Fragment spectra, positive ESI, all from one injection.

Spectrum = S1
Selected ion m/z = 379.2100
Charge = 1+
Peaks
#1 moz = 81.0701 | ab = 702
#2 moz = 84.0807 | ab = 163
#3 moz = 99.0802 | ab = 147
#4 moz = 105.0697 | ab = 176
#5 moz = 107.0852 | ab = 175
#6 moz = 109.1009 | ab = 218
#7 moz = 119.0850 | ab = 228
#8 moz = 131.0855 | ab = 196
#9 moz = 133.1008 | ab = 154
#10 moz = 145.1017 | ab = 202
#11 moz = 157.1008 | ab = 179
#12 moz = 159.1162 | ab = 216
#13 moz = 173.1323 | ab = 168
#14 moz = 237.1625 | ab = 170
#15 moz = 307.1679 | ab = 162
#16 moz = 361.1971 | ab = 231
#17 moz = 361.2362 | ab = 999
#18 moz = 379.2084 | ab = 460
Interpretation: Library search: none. Formula: undetermined. By mass alone: 119.0850 C9H11+, 109.1009 C8H13+, 81.0701 C6H9+. Retention time: 4.3 min.

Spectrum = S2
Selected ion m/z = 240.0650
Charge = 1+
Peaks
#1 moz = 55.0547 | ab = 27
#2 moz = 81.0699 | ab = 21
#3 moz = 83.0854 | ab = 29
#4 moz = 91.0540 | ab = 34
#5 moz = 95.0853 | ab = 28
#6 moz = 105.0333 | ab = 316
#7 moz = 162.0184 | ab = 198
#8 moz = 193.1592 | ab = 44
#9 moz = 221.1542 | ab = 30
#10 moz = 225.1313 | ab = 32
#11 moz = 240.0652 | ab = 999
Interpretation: Likely formula C14H9NO3 ([M+H]+, ion C14H10NO3+). Retention time: 5.3 min.
Ranked candidates for C14H9NO3 [M+H]+: 0.15 6-Benzoyl-2(3H)-benzoxazolone, O=C(c1ccccc1)c1ccc2nc(O)oc2c1; 0.85 other

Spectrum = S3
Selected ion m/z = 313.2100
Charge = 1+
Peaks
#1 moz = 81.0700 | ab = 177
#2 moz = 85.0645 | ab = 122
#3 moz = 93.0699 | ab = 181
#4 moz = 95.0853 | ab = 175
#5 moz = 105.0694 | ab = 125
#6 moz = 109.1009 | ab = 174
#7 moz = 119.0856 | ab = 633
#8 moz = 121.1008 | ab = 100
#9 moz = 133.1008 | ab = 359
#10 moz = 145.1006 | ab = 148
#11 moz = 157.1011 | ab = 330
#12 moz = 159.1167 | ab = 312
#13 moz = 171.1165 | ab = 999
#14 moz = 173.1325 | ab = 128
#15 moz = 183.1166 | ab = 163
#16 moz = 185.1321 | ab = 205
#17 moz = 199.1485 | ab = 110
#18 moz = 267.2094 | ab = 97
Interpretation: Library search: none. Formula: undetermined. By mass alone: 133.1008 C10H13+, 93.0699 C7H9+, 81.0700 C6H9+. Retention time: 5.8 min.

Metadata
Sample origin: Mus musculus
MS platform: Q Exactive
Latitude and longitude as deposited: 42.06 N, 87.67 W
Treatment: BBS (control)
Sleep: ad libitum
Time: post stress
Strain: C57BL/6N
Extract: methanol-water (1:1)
Method: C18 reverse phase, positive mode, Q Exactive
Material: stool
Data set: ONR Primary - Stool
MassIVE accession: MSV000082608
